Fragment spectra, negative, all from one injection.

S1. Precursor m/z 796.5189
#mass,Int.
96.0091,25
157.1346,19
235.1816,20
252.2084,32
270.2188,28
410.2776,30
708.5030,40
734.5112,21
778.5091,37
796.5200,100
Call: Best ion formula, uncertain: C39H70N7O10-. Estimated probability 0.63.
Peak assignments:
- 96.0091 C4H2NO2-
- 157.1346 C8H17N2O-
- 235.1816 C14H23N2O-
- 252.2084 C14H26N3O-
- 270.2188 C14H28N3O2-
- 410.2776 C20H36N5O4-
- 708.5030 C36H66N7O7-
- 778.5091 C39H68N7O9-
- 796.5200 C39H70N7O10- (precursor)

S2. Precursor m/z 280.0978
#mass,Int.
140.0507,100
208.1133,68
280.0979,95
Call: Likely formula C17H15NO3 ([M-H]-, ion C17H14NO3-). Estimated probability 0.96.
Peak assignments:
- 140.0507 C10H6N-
- 208.1133 C15H14N-
- 280.0979 C17H14NO3- (precursor)
Chance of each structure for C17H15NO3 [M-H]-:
- 0.08 CC(C)=C1C(=O)OC(=O)C1=Cc1cn(C)c2ccccc12
- 0.05 3-(1,2-dimethylindol-3-yl)-4-prop-1-enylfuran-2,5-dione, CC=CC1=C(c2c(C)n(C)c3ccccc23)C(=O)OC1=O
- 0.87 not listed

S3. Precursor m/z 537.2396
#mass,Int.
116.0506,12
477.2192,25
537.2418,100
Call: Best ion formula, uncertain: C33H33N2O5-. Estimated probability 0.52.
Peak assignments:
- 116.0506 C8H6N-
- 477.2192 C31H29N2O3-
- 537.2418 C33H33N2O5- (precursor)

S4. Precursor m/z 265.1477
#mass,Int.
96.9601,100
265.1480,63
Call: Likely Dodecyl sulfate, CCCCCCCCCCCCOS(=O)(=O)O or a close isomer (C12H26O4S, [M-H]-). Likely class: Organic sulfuric acids and derivatives. Estimated probability 0.79.
Peak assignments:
- 96.9601 HO4S-
- 265.1480 C12H25O4S- (precursor)
Chance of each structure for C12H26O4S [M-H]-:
- 0.79 Dodecyl sulfate, CCCCCCCCCCCCOS(=O)(=O)O
- 0.21 not listed

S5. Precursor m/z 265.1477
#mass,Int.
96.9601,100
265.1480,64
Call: Likely Dodecyl sulfate, CCCCCCCCCCCCOS(=O)(=O)O or a close isomer (C12H26O4S, [M-H]-). Likely class: Organic sulfuric acids and derivatives. Estimated probability 0.79.
Peak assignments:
- 96.9601 HO4S-
- 265.1480 C12H25O4S- (precursor)
Chance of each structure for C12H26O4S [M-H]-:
- 0.79 Dodecyl sulfate, CCCCCCCCCCCCOS(=O)(=O)O
- 0.21 not listed

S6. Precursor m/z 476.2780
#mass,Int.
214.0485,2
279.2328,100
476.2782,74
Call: Likely formula C23H44NO7P ([M-H]-, ion C23H43NO7P-). Likely class: Glycerophospholipids. Estimated probability 1.00.
Peak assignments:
- 279.2328 C18H31O2-
- 476.2782 C23H43NO7P- (precursor)

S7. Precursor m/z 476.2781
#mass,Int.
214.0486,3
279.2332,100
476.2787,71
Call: Likely formula C23H44NO7P ([M-H]-, ion C23H43NO7P-). Likely class: Glycerophospholipids. Estimated probability 1.00.
Peak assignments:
- 279.2332 C18H31O2-
- 476.2787 C23H43NO7P- (precursor)

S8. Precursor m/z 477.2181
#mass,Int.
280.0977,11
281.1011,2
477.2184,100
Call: Best ion formula, uncertain: C31H29N2O3-. Estimated probability 0.57.
Peak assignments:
- 280.0977 C17H14NO3-
- 477.2184 C31H29N2O3- (precursor)

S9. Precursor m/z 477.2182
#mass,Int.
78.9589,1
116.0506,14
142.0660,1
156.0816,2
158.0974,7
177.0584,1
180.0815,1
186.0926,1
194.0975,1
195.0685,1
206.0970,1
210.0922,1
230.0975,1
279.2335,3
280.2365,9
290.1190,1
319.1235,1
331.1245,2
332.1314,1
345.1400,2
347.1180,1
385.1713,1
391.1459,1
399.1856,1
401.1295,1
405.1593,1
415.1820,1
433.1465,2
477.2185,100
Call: Best ion formula, uncertain: C31H29N2O3-. A better scan would help confirm this. Estimated probability 0.79.
Peak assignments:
- 116.0506 C8H6N-
- 142.0660 C10H8N-
- 156.0816 C11H10N-
- 158.0974 C11H12N-
- 180.0815 C13H10N-
- 186.0926 C12H12NO-
- 194.0975 C14H12N-
- 206.0970 C15H12N-
- 210.0922 C14H12NO-
- 230.0975 C17H12N-
- 290.1190 C19H16NO2-
- 319.1235 C23H15N2-
- 331.1245 C24H15N2-
- 345.1400 C25H17N2-
- 385.1713 C28H21N2-
- 391.1459 C26H19N2O2-
- 415.1820 C29H23N2O-
- 477.2185 C31H29N2O3- (precursor)

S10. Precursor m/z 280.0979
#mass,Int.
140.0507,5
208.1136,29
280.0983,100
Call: Likely formula C17H15NO3 ([M-H]-, ion C17H14NO3-). Estimated probability 0.96.
Peak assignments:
- 140.0507 C10H6N-
- 208.1136 C15H14N-
- 280.0983 C17H14NO3- (precursor)
Chance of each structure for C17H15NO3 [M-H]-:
- 0.08 CC(C)=C1C(=O)OC(=O)C1=Cc1cn(C)c2ccccc12
- 0.05 3-(1,2-dimethylindol-3-yl)-4-prop-1-enylfuran-2,5-dione, CC=CC1=C(c2c(C)n(C)c3ccccc23)C(=O)OC1=O
- 0.87 not listed

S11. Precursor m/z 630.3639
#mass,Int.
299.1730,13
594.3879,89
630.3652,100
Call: Likely formula C30H53N5O7 ([M+Cl]-, ion C30H53ClN5O7-). Estimated probability 0.93.
Peak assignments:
- 299.1730 C13H23N4O4-
- 594.3879 C30H52N5O7-
- 630.3652 C30H53ClN5O7- (precursor)
Chance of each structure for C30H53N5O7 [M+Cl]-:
- 0.09 CCCCCCCC1OC(=O)C(CC(C)C)NC(=O)C(C(C)C)NC(=O)C(C)NC(=O)C(C)NC(=O)CNC(=O)C1C
- 0.09 emericellamide D, CCCCCCC(C)C1CC(=O)NCC(=O)NC(C(C)C)C(=O)NC(CC(C)C)C(=O)NC(C)C(=O)NC(C)C(=O)O1
- 0.05 emericellamide C, CCCCCCCC1OC(=O)C(C)NC(=O)C(C)NC(=O)C(CC(C)C)NC(=O)C(C(C)C)NC(=O)CNC(=O)C1C
- 0.03 CCCCCCCCC1CC(=O)NCC(=O)NC(C(C)C)C(=O)NC(CC(C)C)C(=O)NC(C)C(=O)NC(C)C(=O)O1 (in silico)
- 0.74 not listed

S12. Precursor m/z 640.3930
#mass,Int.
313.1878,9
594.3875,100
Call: Ion formula C31H54N5O9-; adduct and structure open. Likely class: Peptidomimetics. Estimated probability 0.99.
Peak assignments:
- 594.3875 C30H52N5O7-

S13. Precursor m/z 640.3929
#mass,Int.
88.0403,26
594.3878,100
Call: Best ion formula, uncertain: C31H54N5O9-. Estimated probability 0.86.
Peak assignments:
- 88.0403 C3H6NO2-
- 594.3878 C30H52N5O7-

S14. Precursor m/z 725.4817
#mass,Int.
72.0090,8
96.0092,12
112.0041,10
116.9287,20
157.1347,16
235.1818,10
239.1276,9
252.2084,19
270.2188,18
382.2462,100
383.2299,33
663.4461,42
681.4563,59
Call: Best ion formula, uncertain: C36H65N6O9-. Estimated probability 0.55.
Peak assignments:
- 72.0090 C2H2NO2-
- 96.0092 C4H2NO2-
- 112.0041 C4H2NO3-
- 157.1347 C8H17N2O-
- 235.1818 C14H23N2O-
- 252.2084 C14H26N3O-
- 270.2188 C14H28N3O2-
- 382.2462 C18H32N5O4-
- 663.4461 C34H59N6O7-
- 681.4563 C34H61N6O8-

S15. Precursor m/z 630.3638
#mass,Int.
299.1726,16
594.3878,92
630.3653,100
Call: Likely formula C30H53N5O7 ([M+Cl]-, ion C30H53ClN5O7-). Estimated probability 0.93.
Peak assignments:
- 299.1726 C13H23N4O4-
- 594.3878 C30H52N5O7-
- 630.3653 C30H53ClN5O7- (precursor)
Chance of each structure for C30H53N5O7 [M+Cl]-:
- 0.09 CCCCCCCC1OC(=O)C(CC(C)C)NC(=O)C(C(C)C)NC(=O)C(C)NC(=O)C(C)NC(=O)CNC(=O)C1C
- 0.09 emericellamide D, CCCCCCC(C)C1CC(=O)NCC(=O)NC(C(C)C)C(=O)NC(CC(C)C)C(=O)NC(C)C(=O)NC(C)C(=O)O1
- 0.05 emericellamide C, CCCCCCCC1OC(=O)C(C)NC(=O)C(C)NC(=O)C(CC(C)C)NC(=O)C(C(C)C)NC(=O)CNC(=O)C1C
- 0.03 CCCCCCCCC1CC(=O)NCC(=O)NC(C(C)C)C(=O)NC(CC(C)C)C(=O)NC(C)C(=O)NC(C)C(=O)O1 (in silico)
- 0.74 not listed

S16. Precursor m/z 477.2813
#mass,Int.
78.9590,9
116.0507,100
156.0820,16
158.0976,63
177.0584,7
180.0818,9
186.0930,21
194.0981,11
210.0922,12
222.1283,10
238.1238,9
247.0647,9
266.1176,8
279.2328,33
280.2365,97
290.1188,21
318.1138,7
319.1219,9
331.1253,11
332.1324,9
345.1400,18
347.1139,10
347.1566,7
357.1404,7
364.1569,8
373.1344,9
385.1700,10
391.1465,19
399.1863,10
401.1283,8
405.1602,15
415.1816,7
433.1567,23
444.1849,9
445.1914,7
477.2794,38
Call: Likely the lipid LPE 18:2 (C23H44NO7P, [M-H]-). What was isolated is the M+1 isotope of that ion. Estimated probability 0.89.
